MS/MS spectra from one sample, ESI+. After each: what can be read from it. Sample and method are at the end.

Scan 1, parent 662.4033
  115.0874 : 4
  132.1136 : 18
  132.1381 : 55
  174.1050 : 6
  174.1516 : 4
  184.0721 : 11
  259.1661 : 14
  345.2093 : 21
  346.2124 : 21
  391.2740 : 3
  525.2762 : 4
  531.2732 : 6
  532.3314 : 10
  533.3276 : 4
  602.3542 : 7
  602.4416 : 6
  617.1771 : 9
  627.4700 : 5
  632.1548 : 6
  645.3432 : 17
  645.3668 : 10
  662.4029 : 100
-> Small ions: 132.1381 C7H18NO+, 132.1136 C5H14N3O+, 115.0874 C5H11N2O+. No confident formula. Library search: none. Elutes at 125 s.

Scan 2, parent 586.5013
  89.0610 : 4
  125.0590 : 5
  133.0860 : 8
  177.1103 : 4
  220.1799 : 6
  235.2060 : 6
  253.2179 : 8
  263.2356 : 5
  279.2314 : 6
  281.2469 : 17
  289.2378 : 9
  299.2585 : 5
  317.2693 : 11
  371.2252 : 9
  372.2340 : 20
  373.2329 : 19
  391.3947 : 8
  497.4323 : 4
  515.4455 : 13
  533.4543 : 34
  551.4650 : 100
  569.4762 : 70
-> Tentative composition C34H68NO6+. This spectrum alone may not be enough to confirm it. Confidence 0.68. Elutes at 141 s.
Peak formulas, by exact mass: 125.0590 C7H9O2+; 235.2060 C16H27O+; 253.2179 C16H29O2+; 263.2356 C18H31O+; 279.2314 C18H31O2+; 281.2469 C18H33O2+; 289.2378 C16H33O4+; 299.2585 C18H35O3+; 317.2693 C18H37O4+; 391.3947 C27H51O+; 515.4455 C34H59O3+ (loss of H9NO3); 533.4543 C34H61O4+ (loss of 2 H2O + NH3); 551.4650 C34H63O5+ (loss of H2O + NH3); 569.4762 C34H65O6+ (loss of NH3)

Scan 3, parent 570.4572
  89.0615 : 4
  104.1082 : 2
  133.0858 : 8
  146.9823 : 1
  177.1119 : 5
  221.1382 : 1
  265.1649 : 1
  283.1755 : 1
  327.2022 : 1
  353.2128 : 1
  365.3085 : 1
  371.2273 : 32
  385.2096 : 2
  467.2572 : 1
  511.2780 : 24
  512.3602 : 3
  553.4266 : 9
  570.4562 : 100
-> Tentative composition C29H64NO9+. This spectrum alone may not be enough to confirm it. Confidence 0.55. Elutes at 121 s.
Peak formulas, by exact mass: 133.0858 C6H13O3+; 177.1119 C8H17O4+; 327.2022 C14H31O8+; 371.2273 C16H35O9+; 570.4562 C29H64NO9+ precursor

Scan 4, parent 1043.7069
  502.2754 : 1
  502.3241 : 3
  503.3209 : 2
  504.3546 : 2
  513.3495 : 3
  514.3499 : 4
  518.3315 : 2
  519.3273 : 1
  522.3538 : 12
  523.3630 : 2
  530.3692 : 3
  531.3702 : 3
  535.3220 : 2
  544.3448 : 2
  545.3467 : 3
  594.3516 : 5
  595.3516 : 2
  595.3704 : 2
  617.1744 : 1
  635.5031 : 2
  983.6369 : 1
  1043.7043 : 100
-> Tentative composition C52H105N2O14P2+. Another ion of the same compound would help confirm this. Elutes at 114 s.

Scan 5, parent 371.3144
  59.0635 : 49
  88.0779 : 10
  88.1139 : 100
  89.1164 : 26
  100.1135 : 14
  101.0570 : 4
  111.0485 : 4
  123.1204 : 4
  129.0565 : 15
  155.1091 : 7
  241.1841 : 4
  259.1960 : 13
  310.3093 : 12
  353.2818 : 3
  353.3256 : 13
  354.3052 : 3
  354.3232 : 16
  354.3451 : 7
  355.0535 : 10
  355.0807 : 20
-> Tentative composition C22H43O4+. This spectrum alone may not be enough to confirm it. Elutes at 178 s.

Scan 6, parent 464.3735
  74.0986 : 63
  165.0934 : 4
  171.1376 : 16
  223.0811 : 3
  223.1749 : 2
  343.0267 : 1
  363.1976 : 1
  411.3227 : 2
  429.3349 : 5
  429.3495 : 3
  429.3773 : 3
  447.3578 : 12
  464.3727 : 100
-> Tentative composition C28H50NO4+. A better scan would help confirm this. Elutes at 170 s.

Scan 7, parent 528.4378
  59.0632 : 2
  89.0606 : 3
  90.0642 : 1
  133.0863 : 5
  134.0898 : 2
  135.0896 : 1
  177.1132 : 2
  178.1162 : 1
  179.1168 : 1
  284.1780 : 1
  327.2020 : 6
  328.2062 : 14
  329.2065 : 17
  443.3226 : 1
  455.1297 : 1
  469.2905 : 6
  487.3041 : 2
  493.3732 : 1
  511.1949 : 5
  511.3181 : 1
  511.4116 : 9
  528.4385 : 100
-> Tentative composition C27H60NO8+. The selected precursor is its M+2 isotope peak. Elutes at 118 s.

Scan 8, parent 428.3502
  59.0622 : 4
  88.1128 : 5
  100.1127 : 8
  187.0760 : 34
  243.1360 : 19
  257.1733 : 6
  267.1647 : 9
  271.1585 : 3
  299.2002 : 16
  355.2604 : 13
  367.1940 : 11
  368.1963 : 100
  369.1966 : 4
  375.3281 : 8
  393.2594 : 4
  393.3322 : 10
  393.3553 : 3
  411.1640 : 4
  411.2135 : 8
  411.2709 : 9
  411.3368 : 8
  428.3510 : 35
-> Small ions: 100.1127 C6H14N+, 88.1128 C5H14N+. No confident formula. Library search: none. Elutes at 92 s.

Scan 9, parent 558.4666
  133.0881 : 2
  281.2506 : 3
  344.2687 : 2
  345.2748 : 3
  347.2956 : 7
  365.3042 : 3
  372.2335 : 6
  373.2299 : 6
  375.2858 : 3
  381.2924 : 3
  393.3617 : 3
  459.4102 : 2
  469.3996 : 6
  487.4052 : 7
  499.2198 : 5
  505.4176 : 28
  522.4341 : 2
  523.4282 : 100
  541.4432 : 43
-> Losses from the precursor: NH3 to 541.4432, H2O + NH3 to 523.4282. No confident formula. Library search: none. Elutes at 89 s.

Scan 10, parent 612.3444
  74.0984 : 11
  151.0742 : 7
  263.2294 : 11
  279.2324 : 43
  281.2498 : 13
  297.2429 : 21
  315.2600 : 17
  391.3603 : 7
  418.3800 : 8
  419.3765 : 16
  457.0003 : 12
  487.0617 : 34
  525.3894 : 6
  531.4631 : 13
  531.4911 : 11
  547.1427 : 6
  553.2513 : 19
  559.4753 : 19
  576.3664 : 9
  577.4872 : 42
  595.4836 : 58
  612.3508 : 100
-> Losses from the precursor: HCl to 576.3664. No confident formula. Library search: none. Elutes at 175 s.

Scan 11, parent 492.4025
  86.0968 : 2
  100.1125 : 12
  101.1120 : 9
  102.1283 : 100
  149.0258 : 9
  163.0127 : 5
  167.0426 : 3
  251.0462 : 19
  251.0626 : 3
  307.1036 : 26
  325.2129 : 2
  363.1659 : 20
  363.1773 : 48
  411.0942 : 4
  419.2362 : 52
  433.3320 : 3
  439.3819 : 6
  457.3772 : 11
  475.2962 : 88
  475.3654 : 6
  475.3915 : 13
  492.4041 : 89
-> Small ions: 102.1283 C6H16N+, 100.1125 C6H14N+. No confident formula. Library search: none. Elutes at 169 s.

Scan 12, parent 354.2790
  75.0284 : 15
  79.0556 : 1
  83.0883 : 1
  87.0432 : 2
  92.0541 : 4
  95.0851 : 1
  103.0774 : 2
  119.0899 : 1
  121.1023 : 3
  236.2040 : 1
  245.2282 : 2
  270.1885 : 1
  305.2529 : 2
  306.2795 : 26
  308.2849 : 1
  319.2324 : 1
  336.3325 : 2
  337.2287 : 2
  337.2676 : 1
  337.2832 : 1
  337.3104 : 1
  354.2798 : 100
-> Small ions: 121.1023 C9H13+, 87.0432 C4H7O2+. No confident formula. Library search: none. Elutes at 165 s.

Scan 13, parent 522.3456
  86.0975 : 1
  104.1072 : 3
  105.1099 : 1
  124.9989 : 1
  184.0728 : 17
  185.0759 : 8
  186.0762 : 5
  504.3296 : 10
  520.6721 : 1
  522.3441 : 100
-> Tentative composition C26H51NO7P+. The selected precursor is its M+2 isotope peak. Elutes at 79 s.

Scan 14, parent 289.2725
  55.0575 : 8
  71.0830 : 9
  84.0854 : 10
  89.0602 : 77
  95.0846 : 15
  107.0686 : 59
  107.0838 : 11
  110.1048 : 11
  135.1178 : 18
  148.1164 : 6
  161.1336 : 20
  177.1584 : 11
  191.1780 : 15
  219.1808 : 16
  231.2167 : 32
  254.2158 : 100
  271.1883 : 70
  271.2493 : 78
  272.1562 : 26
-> Small ions: 89.0602 C4H9O2+. Commonly read as 89.0602 (polyethylene glycol unit), though other structures fit. No confident formula. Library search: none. Elutes at 137 s.

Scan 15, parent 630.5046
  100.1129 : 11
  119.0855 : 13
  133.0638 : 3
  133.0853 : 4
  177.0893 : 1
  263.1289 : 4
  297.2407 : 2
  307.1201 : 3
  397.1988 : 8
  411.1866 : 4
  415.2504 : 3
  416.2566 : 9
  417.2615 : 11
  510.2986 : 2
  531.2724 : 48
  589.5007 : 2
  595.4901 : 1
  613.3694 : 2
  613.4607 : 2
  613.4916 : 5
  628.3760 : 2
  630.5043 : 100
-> Small ions: 119.0855 C9H11+, 100.1129 C6H14N+. No confident formula. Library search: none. Elutes at 139 s.

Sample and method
Source: Homo sapiens
Run details: material: postmortem serum; clinical group: Sudden Infant Death Syndrome; method: positive mode
Data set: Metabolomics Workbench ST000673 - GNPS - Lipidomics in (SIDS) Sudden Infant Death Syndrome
